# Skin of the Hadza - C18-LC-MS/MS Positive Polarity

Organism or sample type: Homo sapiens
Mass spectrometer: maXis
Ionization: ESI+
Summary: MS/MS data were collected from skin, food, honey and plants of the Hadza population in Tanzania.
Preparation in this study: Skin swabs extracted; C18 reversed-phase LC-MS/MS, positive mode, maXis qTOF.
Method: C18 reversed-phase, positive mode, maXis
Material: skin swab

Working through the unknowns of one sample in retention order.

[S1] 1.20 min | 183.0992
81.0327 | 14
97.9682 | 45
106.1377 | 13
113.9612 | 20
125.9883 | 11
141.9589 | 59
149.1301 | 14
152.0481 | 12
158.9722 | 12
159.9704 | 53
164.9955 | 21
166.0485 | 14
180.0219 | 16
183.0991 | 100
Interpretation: Ion formula probably C6H11N6O+. The call may need more than this one scan. Some main peaks are unassigned, so the spectrum may be mixed.

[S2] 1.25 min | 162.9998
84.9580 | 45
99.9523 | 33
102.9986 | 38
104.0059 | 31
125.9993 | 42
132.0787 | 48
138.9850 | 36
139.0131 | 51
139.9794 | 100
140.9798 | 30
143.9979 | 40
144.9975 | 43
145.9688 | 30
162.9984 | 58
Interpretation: No confident match or formula.

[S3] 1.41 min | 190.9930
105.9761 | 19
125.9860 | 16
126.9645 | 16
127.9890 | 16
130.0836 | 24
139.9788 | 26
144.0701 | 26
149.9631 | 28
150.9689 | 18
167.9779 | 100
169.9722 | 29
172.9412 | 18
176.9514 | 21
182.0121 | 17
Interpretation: Not annotated.

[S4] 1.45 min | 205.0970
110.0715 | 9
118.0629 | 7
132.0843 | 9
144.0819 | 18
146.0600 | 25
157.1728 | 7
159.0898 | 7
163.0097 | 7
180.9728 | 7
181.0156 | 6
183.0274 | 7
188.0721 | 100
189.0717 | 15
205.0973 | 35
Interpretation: Likely Tryptophan, NC(Cc1c[nH]c2ccccc12)C(=O)O (C11H12N2O2, [M+H]+). Class: Indoles and derivatives. Estimated probability 0.85.
Possible structures for C11H12N2O2 [M+H]+ (probability): Tryptophan, NC(Cc1c[nH]c2ccccc12)C(=O)O 0.85; other 0.15
Peak assignments: 205.0973 C11H13N2O2+ precursor; 188.0721 C11H10NO2+ (NH3 lost); 146.0600 C9H8NO+ (C2H5NO lost); 144.0819 C10H10N+ (CH3NO2 lost)

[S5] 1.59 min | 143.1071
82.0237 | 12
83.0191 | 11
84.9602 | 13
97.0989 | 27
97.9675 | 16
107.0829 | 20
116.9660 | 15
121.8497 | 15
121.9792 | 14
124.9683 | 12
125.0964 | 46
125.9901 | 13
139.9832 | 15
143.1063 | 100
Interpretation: Composition C8H15O2+; not identified further.

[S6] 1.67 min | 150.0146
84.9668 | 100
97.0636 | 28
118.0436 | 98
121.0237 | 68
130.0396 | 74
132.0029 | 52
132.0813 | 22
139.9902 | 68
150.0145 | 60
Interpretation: Precursor loses H2O to 132.0029.

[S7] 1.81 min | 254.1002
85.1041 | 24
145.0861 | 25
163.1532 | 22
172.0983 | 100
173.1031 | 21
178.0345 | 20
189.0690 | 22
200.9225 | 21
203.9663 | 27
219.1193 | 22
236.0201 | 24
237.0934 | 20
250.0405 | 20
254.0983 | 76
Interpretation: Ion formula probably C10H17NNaO5+. This ion alone may not settle the call. Some main peaks are unassigned, so the spectrum may be mixed.

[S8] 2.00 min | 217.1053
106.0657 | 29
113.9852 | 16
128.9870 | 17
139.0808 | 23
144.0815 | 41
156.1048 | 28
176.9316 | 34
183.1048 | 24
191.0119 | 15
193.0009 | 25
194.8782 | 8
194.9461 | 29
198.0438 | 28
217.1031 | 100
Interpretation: Fragments with one fitting formula: 106.0657 C7H8N+.

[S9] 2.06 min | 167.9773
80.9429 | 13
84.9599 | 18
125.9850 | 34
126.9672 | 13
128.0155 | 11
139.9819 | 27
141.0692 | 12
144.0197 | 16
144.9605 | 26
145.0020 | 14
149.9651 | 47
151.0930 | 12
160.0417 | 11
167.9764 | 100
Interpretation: Precursor loses CO to 139.9819.

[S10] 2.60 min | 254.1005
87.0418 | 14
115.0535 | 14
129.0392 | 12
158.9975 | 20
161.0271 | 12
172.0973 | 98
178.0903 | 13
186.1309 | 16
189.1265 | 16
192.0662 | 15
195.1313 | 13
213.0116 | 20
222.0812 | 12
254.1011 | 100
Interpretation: Composition C10H17NNaO5+; not identified further. A better scan would help confirm this.

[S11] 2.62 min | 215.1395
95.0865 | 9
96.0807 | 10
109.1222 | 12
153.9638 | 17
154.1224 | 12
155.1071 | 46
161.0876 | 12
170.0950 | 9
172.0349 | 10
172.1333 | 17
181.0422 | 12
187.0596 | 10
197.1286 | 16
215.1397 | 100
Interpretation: Ion formula probably C10H19N2O3+.

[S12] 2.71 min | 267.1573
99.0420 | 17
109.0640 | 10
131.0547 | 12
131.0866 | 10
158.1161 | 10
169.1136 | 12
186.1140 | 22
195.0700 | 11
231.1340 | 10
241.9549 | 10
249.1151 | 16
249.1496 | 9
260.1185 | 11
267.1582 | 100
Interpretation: Ion formula probably C15H23O4+. The call may need more than this one scan.

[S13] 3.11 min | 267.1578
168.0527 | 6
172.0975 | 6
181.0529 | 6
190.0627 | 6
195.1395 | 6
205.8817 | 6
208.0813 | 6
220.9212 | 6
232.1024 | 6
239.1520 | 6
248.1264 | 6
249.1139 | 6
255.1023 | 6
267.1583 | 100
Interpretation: Ion formula probably C15H23O4+. The call may need more than this one scan.

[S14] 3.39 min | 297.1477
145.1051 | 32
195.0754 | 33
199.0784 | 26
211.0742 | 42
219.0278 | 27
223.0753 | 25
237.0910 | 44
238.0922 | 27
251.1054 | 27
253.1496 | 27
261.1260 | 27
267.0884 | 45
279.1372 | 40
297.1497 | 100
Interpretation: Ion formula probably C19H21O3+. A better scan would help confirm this. Some main peaks are unassigned, so the spectrum may be mixed.

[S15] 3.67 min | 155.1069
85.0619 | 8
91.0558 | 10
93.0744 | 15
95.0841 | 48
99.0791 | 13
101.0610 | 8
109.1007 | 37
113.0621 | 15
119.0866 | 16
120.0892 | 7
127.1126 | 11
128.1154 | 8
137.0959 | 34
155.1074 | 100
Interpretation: Composition C9H15O2+; not identified further.

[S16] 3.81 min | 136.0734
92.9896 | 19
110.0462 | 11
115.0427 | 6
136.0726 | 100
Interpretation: Ion formula probably C6H11NNaO+. This ion alone may not settle the call.

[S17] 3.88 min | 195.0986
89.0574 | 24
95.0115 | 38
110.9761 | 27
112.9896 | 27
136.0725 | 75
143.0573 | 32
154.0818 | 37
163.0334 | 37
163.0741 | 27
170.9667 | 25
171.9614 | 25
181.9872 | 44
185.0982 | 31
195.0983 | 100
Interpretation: Ion formula probably C9H16NaO3+. This ion alone may not settle the call. Some main peaks are unassigned, so the spectrum may be mixed.

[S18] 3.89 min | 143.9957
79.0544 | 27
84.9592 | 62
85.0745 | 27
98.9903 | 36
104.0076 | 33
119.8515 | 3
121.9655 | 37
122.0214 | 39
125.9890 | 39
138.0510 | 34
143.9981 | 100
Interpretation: Likely inorganic or metal-containing ion. A better scan would help confirm this. Estimated probability 0.55.

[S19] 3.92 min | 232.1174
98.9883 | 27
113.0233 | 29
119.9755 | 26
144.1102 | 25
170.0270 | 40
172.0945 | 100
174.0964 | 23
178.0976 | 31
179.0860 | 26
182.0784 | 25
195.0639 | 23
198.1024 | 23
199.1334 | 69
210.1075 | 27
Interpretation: Ion formula probably C10H18NO5+. A better scan would help confirm this. Some main peaks are unassigned, so the spectrum may be mixed.

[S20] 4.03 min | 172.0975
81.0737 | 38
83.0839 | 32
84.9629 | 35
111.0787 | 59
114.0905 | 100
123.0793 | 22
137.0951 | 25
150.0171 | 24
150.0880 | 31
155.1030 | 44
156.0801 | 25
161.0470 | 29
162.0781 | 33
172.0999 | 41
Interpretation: Ion formula probably C8H14NO3+. Some main peaks are unassigned, so the spectrum may be mixed.

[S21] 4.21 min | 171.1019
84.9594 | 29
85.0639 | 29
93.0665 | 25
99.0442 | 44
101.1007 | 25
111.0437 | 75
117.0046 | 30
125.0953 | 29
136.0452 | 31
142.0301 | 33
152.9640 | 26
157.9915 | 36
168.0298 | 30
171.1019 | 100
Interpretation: Composition C9H15O3+; not identified further.

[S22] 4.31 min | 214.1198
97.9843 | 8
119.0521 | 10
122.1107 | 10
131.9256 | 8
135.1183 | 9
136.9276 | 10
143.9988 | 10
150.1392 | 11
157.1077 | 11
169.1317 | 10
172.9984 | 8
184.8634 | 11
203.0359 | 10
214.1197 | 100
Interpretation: Composition C12H17NNaO+; not identified further. This ion alone may not settle the call.

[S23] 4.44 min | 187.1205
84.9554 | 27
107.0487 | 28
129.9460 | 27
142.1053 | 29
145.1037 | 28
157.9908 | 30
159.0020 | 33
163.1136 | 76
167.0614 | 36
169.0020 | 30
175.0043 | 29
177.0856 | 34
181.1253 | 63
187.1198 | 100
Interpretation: Composition C10H16N2Na+; not identified further. This ion alone may not settle the call. Some main peaks are unassigned, so the spectrum may be mixed.

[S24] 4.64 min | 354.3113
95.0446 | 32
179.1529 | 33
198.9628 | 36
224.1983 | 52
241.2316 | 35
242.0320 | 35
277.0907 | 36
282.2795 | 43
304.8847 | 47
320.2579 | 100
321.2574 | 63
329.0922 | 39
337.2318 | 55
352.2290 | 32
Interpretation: Not annotated.

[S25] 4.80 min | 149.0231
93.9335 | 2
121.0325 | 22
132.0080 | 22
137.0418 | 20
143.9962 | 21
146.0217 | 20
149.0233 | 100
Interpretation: Ion formula probably C8H5O3+. A better scan would help confirm this.

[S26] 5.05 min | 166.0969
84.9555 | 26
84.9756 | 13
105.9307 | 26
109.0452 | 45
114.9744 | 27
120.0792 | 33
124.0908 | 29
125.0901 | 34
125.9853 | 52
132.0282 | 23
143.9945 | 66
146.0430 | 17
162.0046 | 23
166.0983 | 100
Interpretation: Ion formula probably C8H12N3O+. A better scan would help confirm this. Some main peaks are unassigned, so the spectrum may be mixed.

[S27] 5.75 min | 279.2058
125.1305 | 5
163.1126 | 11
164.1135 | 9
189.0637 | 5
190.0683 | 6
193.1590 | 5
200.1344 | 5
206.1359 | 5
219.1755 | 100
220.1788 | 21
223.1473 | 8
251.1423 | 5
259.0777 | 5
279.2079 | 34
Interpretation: Ion formula probably C16H27N2O2+. A better scan would help confirm this. Estimated probability 0.74.
Peak assignments: 279.2079 C16H27N2O2+ precursor; 219.1755 C15H23O+ (CH4N2O lost); 193.1590 C13H21O+ (C3H6N2O lost); 163.1126 C11H15O+

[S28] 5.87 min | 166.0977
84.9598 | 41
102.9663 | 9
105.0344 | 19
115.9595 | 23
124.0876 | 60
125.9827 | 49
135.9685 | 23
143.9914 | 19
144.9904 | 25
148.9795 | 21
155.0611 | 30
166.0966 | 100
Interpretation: Ion formula probably C8H12N3O+. A better scan would help confirm this. Some main peaks are unassigned, so the spectrum may be mixed.

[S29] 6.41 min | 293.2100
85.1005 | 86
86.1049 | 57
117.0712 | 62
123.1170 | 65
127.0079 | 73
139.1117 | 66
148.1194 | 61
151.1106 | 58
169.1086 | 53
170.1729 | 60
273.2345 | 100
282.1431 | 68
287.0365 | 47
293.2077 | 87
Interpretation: Fragments with one fitting formula: 123.1170 C9H15+, 117.0712 C9H9+, 85.1005 C6H13+.
